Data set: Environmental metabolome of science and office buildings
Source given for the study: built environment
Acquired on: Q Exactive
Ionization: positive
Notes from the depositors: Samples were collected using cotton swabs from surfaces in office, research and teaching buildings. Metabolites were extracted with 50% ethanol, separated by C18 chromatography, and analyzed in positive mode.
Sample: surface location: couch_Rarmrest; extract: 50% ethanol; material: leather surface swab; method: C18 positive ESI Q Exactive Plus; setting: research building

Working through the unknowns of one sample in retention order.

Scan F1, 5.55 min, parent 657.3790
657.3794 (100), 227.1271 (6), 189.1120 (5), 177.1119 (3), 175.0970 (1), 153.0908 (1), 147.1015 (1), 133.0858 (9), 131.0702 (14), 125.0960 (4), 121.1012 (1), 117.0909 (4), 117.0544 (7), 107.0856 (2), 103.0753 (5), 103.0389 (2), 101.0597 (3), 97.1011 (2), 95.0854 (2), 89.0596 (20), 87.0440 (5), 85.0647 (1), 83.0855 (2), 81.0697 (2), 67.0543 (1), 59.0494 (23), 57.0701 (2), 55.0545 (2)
Small ions: 147.1015 C7H15O3+, 133.0858 C6H13O3+, 131.0702 C6H11O3+, 125.0960 C8H13O+, 121.1012 C9H13+, 117.0909 C6H13O2+, 117.0544 C5H9O3+, 107.0856 C8H11+, 103.0753 C5H11O2+, 103.0389 C4H7O3+, 101.0597 C5H9O2+, 97.1011 C7H13+, 95.0854 C7H11+, 89.0596 C4H9O2+, 87.0440 C4H7O2+, 85.0647 C5H9O+, 83.0855 C6H11+, 81.0697 C6H9+, 67.0543 C5H7+, 59.0494 C3H7O+, 57.0701 C4H9+, 55.0545 C4H7+. Commonly read as 133.0858 (polyethylene glycol unit), 89.0596 (polyethylene glycol unit), though other structures fit. Ranked ion formulas (unconfirmed): C29H57N2O14+ (100% of fragment height). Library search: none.

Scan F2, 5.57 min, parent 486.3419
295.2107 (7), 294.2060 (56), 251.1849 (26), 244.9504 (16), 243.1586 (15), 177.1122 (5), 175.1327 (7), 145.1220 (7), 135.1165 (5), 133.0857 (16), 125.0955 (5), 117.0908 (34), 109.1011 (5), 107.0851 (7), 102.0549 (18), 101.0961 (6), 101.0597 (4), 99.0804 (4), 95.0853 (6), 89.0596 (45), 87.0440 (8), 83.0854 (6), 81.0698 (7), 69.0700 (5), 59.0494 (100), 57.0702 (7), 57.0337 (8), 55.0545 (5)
Best ion formula, uncertain: C26H48NO7+.
Peak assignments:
  294.2060: C17H28NO3+ loss of C9H20O4
  251.1849: C12H27O5+
  243.1586: C13H23O4+
  175.1327: C9H19O3+
  145.1220: C8H17O2+
  135.1165: C10H15+
  125.0955: C8H13O+
  117.0908: C6H13O2+
  109.1011: C8H13+
  107.0851: C8H11+
  102.0549: C4H8NO2+
  101.0961: C6H13O+
  101.0597: C5H9O2+
  99.0804: C6H11O+
  95.0853: C7H11+
  87.0440: C4H7O2+
  83.0854: C6H11+
  81.0698: C6H9+
  69.0700: C5H9+
  59.0494: C3H7O+
  57.0702: C4H9+
  57.0337: C3H5O+
  55.0545: C4H7+

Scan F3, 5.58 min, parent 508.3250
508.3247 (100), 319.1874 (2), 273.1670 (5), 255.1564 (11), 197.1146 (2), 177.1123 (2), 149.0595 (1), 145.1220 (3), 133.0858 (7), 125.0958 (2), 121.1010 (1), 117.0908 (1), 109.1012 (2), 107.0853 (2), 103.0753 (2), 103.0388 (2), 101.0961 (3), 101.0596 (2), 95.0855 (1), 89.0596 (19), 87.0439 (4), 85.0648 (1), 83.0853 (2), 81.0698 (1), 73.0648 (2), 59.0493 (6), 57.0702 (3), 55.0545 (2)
Small ions: 145.1220 C8H17O2+, 133.0858 C6H13O3+, 125.0958 C8H13O+, 121.1010 C9H13+, 117.0908 C6H13O2+, 109.1012 C8H13+, 107.0853 C8H11+, 103.0753 C5H11O2+, 103.0388 C4H7O3+, 101.0961 C6H13O+, 101.0596 C5H9O2+, 95.0855 C7H11+, 89.0596 C4H9O2+, 87.0439 C4H7O2+, 85.0648 C5H9O+, 83.0853 C6H11+, 81.0698 C6H9+, 73.0648 C4H9O+, 59.0493 C3H7O+, 57.0702 C4H9+, 55.0545 C4H7+. Commonly read as 133.0858 (polyethylene glycol unit), 89.0596 (polyethylene glycol unit), though other structures fit. Ranked ion formulas (unconfirmed): C26H47NNaO7+ (100% of fragment height). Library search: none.

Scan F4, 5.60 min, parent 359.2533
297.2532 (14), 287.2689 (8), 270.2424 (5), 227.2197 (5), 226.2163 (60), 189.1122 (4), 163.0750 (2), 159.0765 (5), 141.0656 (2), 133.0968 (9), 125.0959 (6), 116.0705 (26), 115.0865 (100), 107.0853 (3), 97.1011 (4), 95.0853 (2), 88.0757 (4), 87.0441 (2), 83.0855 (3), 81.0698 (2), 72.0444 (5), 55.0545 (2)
Ranked ion formulas (unconfirmed): C18H35N2O5+ (96% of fragment height). If right, neutral C18H34N2O5, [M+H]+. Under C18H35N2O5+: fragment formulas: 297.2532 C17H33N2O2+, 287.2689 C16H35N2O2+, 270.2424 C16H32NO2+, 226.2163 C14H28NO+, 159.0765 C6H11N2O3+, 133.0968 C5H13N2O2+, 125.0959 C8H13O+, 116.0705 C5H10NO2+, 115.0865 C5H11N2O+, 97.1011 C7H13+, 72.0444 C3H6NO+. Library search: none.

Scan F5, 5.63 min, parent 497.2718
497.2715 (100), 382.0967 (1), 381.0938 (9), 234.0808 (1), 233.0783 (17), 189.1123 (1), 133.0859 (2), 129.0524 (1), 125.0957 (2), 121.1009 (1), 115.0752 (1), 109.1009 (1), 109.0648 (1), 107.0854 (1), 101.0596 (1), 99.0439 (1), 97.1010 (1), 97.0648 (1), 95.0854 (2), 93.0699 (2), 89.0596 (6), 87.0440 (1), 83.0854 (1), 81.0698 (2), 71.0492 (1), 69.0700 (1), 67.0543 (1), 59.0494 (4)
Small ions: 133.0859 C6H13O3+, 125.0957 C8H13O+, 121.1009 C9H13+, 115.0752 C6H11O2+, 109.1009 C8H13+, 109.0648 C7H9O+, 107.0854 C8H11+, 101.0596 C5H9O2+, 99.0439 C5H7O2+, 97.1010 C7H13+, 97.0648 C6H9O+, 95.0854 C7H11+, 93.0699 C7H9+, 89.0596 C4H9O2+, 87.0440 C4H7O2+, 83.0854 C6H11+, 81.0698 C6H9+, 71.0492 C4H7O+, 69.0700 C5H9+, 67.0543 C5H7+, 59.0494 C3H7O+. Commonly read as 89.0596 (polyethylene glycol unit), though other structures fit. Formula: undetermined. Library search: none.

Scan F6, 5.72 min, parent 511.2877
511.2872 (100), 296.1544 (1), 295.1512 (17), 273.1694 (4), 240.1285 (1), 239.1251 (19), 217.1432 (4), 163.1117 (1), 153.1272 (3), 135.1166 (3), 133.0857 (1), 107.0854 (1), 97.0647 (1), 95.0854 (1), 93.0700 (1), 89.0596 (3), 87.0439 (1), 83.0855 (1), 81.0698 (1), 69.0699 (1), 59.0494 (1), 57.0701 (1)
Best ion formula, uncertain: C25H44NaO9+.
Peak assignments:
  511.2872: C25H44NaO9+ (precursor)
  295.1512: C14H24NaO5+
  273.1694: C14H25O5+
  239.1251: C11H20NaO4+
  217.1432: C11H21O4+
  153.1272: C10H17O+
  135.1166: C10H15+
  133.0857: C6H13O3+
  97.0647: C6H9O+
  89.0596: C4H9O2+
  81.0698: C6H9+
  59.0494: C3H7O+

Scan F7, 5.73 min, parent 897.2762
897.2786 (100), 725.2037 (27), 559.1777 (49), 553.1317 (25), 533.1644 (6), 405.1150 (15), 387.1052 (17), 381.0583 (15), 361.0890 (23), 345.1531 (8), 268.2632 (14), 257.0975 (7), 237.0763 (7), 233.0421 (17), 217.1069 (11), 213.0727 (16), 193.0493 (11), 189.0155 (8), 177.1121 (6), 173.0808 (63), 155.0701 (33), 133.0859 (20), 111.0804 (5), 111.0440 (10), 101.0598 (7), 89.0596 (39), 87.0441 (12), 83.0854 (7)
Small ions: 173.0808 C8H13O4+, 155.0701 C8H11O3+, 133.0859 C6H13O3+, 111.0804 C7H11O+, 111.0440 C6H7O2+, 101.0598 C5H9O2+, 89.0596 C4H9O2+, 87.0441 C4H7O2+, 83.0854 C6H11+. Commonly read as 133.0859 (polyethylene glycol unit), 89.0596 (polyethylene glycol unit), though other structures fit. Formula: undetermined. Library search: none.

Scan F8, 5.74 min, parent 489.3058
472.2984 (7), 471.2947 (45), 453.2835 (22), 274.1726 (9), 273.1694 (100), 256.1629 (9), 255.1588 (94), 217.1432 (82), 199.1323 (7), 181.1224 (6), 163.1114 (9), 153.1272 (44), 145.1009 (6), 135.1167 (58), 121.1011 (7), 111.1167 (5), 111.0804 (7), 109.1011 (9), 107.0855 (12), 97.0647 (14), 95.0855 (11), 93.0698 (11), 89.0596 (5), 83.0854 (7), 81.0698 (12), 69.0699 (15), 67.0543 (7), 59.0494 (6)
Best ion formula, uncertain: C25H45O9+.
Peak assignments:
  471.2947: C25H43O8+ loss of H2O
  453.2835: C25H41O7+ loss of 2 H2O
  273.1694: C14H25O5+
  255.1588: C14H23O4+
  217.1432: C11H21O4+
  199.1323: C11H19O3+
  181.1224: C11H17O2+
  163.1114: C11H15O+
  153.1272: C10H17O+
  145.1009: C11H13+
  135.1167: C10H15+
  121.1011: C9H13+
  111.1167: C8H15+
  111.0804: C7H11O+
  109.1011: C8H13+
  107.0855: C8H11+
  97.0647: C6H9O+
  95.0855: C7H11+
  93.0698: C7H9+
  89.0596: C4H9O2+
  83.0854: C6H11+
  81.0698: C6H9+
  69.0699: C5H9+
  67.0543: C5H7+
  59.0494: C3H7O+

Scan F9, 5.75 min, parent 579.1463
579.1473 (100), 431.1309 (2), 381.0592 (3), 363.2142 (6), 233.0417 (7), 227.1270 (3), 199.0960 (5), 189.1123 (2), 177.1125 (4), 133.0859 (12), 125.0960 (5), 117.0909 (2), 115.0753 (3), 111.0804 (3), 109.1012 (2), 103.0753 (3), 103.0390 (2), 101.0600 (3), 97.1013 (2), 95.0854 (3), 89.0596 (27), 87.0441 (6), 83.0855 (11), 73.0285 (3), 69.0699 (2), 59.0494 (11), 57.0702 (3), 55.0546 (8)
Small ions: 133.0859 C6H13O3+, 125.0960 C8H13O+, 117.0909 C6H13O2+, 115.0753 C6H11O2+, 111.0804 C7H11O+, 109.1012 C8H13+, 103.0753 C5H11O2+, 103.0390 C4H7O3+, 101.0600 C5H9O2+, 97.1013 C7H13+, 95.0854 C7H11+, 89.0596 C4H9O2+, 87.0441 C4H7O2+, 83.0855 C6H11+, 73.0285 C3H5O2+, 69.0699 C5H9+, 59.0494 C3H7O+, 57.0702 C4H9+, 55.0546 C4H7+. Commonly read as 133.0859 (polyethylene glycol unit), 89.0596 (polyethylene glycol unit), though other structures fit. Ranked ion formulas (unconfirmed): C28H28NaO12+ (95% of fragment height). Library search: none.

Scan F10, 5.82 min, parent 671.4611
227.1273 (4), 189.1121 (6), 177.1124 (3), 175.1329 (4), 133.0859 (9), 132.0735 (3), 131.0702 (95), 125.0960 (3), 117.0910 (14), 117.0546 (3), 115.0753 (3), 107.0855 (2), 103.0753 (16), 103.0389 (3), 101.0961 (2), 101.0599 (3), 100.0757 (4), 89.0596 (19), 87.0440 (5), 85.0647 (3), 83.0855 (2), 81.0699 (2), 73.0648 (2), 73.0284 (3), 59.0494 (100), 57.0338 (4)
Small ions: 133.0859 C6H13O3+, 131.0702 C6H11O3+, 117.0910 C6H13O2+, 103.0753 C5H11O2+, 89.0596 C4H9O2+, 59.0494 C3H7O+. Commonly read as 89.0596 (polyethylene glycol unit), though other structures fit. Ranked ion formulas (unconfirmed): C39H63N2O7+ (97% of fragment height). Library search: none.

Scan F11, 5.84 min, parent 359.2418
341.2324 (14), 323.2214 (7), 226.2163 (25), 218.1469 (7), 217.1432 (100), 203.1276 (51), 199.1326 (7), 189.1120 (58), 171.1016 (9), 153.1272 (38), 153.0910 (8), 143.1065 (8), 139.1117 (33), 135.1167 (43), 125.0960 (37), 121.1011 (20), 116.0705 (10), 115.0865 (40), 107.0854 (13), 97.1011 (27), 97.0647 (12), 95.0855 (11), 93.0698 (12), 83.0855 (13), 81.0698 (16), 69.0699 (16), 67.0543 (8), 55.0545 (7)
Likely formula C19H34O6 ([M+H]+, ion C19H35O6+). A better scan would help confirm this.
Peak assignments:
  341.2324: C19H33O5+ loss of H2O
  323.2214: C19H31O4+ loss of 2 H2O
  217.1432: C11H21O4+ loss of C8H14O2
  203.1276: C10H19O4+ loss of C9H16O2
  199.1326: C11H19O3+ loss of C8H16O3
  189.1120: C9H17O4+ loss of C10H18O2
  171.1016: C9H15O3+ loss of C10H20O3
  153.1272: C10H17O+
  153.0910: C9H13O2+
  143.1065: C8H15O2+
  139.1117: C9H15O+
  135.1167: C10H15+
  125.0960: C8H13O+
  121.1011: C9H13+
  107.0854: C8H11+
  97.1011: C7H13+
  97.0647: C6H9O+
  95.0855: C7H11+
  93.0698: C7H9+
  83.0855: C6H11+
  81.0698: C6H9+
  69.0699: C5H9+
  67.0543: C5H7+
  55.0545: C4H7+

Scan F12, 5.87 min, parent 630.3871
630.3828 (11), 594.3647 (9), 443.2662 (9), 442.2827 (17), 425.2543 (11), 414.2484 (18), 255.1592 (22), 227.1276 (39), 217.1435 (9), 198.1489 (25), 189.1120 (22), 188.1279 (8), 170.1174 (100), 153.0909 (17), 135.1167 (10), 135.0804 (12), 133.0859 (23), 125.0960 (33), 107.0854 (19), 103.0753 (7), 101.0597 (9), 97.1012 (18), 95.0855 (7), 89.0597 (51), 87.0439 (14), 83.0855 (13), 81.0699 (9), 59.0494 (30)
Likely formula C32H55NO11 ([M+H]+, ion C32H56NO11+).
Peak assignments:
  630.3828: C32H56NO11+ (precursor)
  594.3647: C32H52NO9+ loss of 2 H2O
  425.2543: C23H37O7+
  414.2484: C21H36NO7+
  255.1592: C14H23O4+
  227.1276: C12H19O4+
  217.1435: C11H21O4+
  198.1489: C11H20NO2+
  189.1120: C9H17O4+
  188.1279: C9H18NO3+
  170.1174: C9H16NO2+
  153.0909: C9H13O2+
  135.1167: C10H15+
  135.0804: C9H11O+
  133.0859: C6H13O3+
  125.0960: C8H13O+
  107.0854: C8H11+
  103.0753: C5H11O2+
  101.0597: C5H9O2+
  97.1012: C7H13+
  95.0855: C7H11+
  89.0597: C4H9O2+
  87.0439: C4H7O2+
  83.0855: C6H11+
  81.0699: C6H9+
  59.0494: C3H7O+

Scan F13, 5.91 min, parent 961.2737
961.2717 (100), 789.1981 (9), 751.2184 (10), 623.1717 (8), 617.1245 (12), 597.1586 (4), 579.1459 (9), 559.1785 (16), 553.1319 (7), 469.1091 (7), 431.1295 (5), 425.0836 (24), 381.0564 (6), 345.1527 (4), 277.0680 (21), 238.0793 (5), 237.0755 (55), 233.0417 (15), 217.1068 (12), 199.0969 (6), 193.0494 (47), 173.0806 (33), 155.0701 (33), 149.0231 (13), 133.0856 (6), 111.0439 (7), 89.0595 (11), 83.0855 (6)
Small ions: 155.0701 C8H11O3+, 133.0856 C6H13O3+, 111.0439 C6H7O2+, 89.0595 C4H9O2+, 83.0855 C6H11+. Commonly read as 89.0595 (polyethylene glycol unit), though other structures fit. Formula: undetermined. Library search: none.

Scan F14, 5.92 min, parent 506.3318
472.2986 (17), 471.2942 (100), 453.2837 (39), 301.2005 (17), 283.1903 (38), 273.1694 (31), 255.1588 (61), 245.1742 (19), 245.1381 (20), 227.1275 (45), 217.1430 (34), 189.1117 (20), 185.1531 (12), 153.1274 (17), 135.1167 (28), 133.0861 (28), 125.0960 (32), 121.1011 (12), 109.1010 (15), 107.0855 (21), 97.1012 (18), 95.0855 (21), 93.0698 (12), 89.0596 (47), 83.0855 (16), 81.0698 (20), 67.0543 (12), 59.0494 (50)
Best ion formula, uncertain: C25H48NO9+. Another ion of the same compound would help confirm this.
Peak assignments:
  471.2942: C25H43O8+ loss of H2O + NH3
  453.2837: C25H41O7+ loss of 2 H2O + NH3
  301.2005: C16H29O5+
  283.1903: C16H27O4+
  273.1694: C14H25O5+
  255.1588: C14H23O4+
  245.1742: C13H25O4+
  245.1381: C12H21O5+
  227.1275: C12H19O4+
  217.1430: C11H21O4+
  189.1117: C9H17O4+
  185.1531: C11H21O2+
  153.1274: C10H17O+
  135.1167: C10H15+
  133.0861: C6H13O3+
  125.0960: C8H13O+
  121.1011: C9H13+
  109.1010: C8H13+
  107.0855: C8H11+
  97.1012: C7H13+
  95.0855: C7H11+
  93.0698: C7H9+
  89.0596: C4H9O2+
  83.0855: C6H11+
  81.0698: C6H9+
  67.0543: C5H7+
  59.0494: C3H7O+

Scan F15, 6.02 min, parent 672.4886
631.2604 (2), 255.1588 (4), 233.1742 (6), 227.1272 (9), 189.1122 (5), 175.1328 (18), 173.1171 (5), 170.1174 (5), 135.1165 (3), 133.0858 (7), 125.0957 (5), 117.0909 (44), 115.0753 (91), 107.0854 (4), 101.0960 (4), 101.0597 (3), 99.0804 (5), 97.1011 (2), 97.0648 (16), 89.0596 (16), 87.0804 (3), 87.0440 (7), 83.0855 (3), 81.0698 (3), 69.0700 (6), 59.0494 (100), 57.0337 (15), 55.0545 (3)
Likely formula C33H66O12 ([M+NH4]+, ion C33H70NO12+).
Peak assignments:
  255.1588: C14H23O4+
  233.1742: C12H25O4+
  227.1272: C12H19O4+
  189.1122: C9H17O4+
  175.1328: C9H19O3+
  173.1171: C9H17O3+
  170.1174: C9H16NO2+
  133.0858: C6H13O3+
  125.0957: C8H13O+
  117.0909: C6H13O2+
  115.0753: C6H11O2+
  99.0804: C6H11O+
  97.0648: C6H9O+
  89.0596: C4H9O2+
  87.0440: C4H7O2+
  69.0700: C5H9+
  59.0494: C3H7O+
  57.0337: C3H5O+
Ranked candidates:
  CC(O)COC(C)COC(C)COC(C)COC(C)COC(C)COC(C)COC(C)COC(C)COC(C)COCC1CO1 as [M+NH4]+ (in silico) (11%)
  CC(O)COC(C)COC(C)COCCN(CCOCC(C)OCC(C)OCC(C)O)CCOC(C)COC(C)COC(C)CO as [M+H]+ (4%)
  other (85%)

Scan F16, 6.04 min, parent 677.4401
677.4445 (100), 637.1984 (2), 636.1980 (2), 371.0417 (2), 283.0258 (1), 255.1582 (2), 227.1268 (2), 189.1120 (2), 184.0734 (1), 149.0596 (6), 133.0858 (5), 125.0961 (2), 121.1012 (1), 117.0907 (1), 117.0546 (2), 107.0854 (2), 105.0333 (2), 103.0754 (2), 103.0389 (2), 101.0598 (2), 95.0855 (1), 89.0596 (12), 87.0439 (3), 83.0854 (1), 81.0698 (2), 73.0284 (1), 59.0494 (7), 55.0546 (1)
Small ions: 133.0858 C6H13O3+, 125.0961 C8H13O+, 121.1012 C9H13+, 117.0907 C6H13O2+, 117.0546 C5H9O3+, 107.0854 C8H11+, 103.0754 C5H11O2+, 103.0389 C4H7O3+, 101.0598 C5H9O2+, 95.0855 C7H11+, 89.0596 C4H9O2+, 87.0439 C4H7O2+, 83.0854 C6H11+, 81.0698 C6H9+, 73.0284 C3H5O2+, 59.0494 C3H7O+, 55.0546 C4H7+. Commonly read as 133.0858 (polyethylene glycol unit), 89.0596 (polyethylene glycol unit), though other structures fit. Formula: undetermined. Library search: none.

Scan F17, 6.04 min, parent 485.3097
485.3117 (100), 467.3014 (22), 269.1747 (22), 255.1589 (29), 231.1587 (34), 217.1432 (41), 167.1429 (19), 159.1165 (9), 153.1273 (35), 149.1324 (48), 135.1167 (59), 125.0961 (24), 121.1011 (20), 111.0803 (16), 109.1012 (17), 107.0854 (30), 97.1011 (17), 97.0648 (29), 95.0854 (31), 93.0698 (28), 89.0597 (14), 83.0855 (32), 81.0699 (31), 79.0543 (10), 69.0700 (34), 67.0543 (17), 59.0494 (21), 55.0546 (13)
Best ion formula, uncertain: C26H45O8+.
Peak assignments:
  485.3117: C26H45O8+ (precursor)
  467.3014: C26H43O7+ loss of H2O
  269.1747: C15H25O4+
  255.1589: C14H23O4+
  231.1587: C12H23O4+
  217.1432: C11H21O4+
  167.1429: C11H19O+
  159.1165: C12H15+
  153.1273: C10H17O+
  149.1324: C11H17+
  135.1167: C10H15+
  125.0961: C8H13O+
  121.1011: C9H13+
  111.0803: C7H11O+
  109.1012: C8H13+
  107.0854: C8H11+
  97.1011: C7H13+
  97.0648: C6H9O+
  95.0854: C7H11+
  93.0698: C7H9+
  89.0597: C4H9O2+
  83.0855: C6H11+
  81.0699: C6H9+
  79.0543: C6H7+
  69.0700: C5H9+
  67.0543: C5H7+
  59.0494: C3H7O+
  55.0546: C4H7+

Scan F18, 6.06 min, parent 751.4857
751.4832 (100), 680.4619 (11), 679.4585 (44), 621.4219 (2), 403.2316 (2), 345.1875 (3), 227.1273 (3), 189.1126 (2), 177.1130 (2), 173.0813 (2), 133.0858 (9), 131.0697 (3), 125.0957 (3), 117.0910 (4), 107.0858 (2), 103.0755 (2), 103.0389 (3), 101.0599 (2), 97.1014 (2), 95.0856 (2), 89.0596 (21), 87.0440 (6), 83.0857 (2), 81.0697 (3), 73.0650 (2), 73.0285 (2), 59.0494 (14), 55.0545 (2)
Small ions: 133.0858 C6H13O3+, 125.0957 C8H13O+, 117.0910 C6H13O2+, 107.0858 C8H11+, 103.0389 C4H7O3+, 101.0599 C5H9O2+, 89.0596 C4H9O2+, 87.0440 C4H7O2+, 81.0697 C6H9+, 59.0494 C3H7O+, 55.0545 C4H7+. Commonly read as 133.0858 (polyethylene glycol unit), 89.0596 (polyethylene glycol unit), though other structures fit. Formula: undetermined. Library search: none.

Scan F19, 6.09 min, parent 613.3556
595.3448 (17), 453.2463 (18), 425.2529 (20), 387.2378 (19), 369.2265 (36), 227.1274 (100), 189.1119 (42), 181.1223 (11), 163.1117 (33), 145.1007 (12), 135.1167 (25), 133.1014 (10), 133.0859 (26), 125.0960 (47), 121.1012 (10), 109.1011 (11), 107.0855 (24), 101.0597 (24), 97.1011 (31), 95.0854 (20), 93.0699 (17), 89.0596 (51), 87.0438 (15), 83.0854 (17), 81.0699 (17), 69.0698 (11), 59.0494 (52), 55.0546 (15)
Likely formula C32H52O11 ([M+H]+, ion C32H53O11+).
Peak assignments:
  595.3448: C32H51O10+ loss of H2O
  453.2463: C24H37O8+ loss of C8H16O3
  425.2529: C23H37O7+ loss of C9H16O4
  387.2378: C20H35O7+
  369.2265: C20H33O6+
  227.1274: C12H19O4+
  189.1119: C9H17O4+
  181.1223: C11H17O2+
  163.1117: C11H15O+
  145.1007: C11H13+
  135.1167: C10H15+
  133.1014: C10H13+
  133.0859: C6H13O3+
  125.0960: C8H13O+
  121.1012: C9H13+
  109.1011: C8H13+
  107.0855: C8H11+
  101.0597: C5H9O2+
  97.1011: C7H13+
  95.0854: C7H11+
  93.0699: C7H9+
  89.0596: C4H9O2+
  87.0438: C4H7O2+
  83.0854: C6H11+
  81.0699: C6H9+
  69.0698: C5H9+
  59.0494: C3H7O+
  55.0546: C4H7+
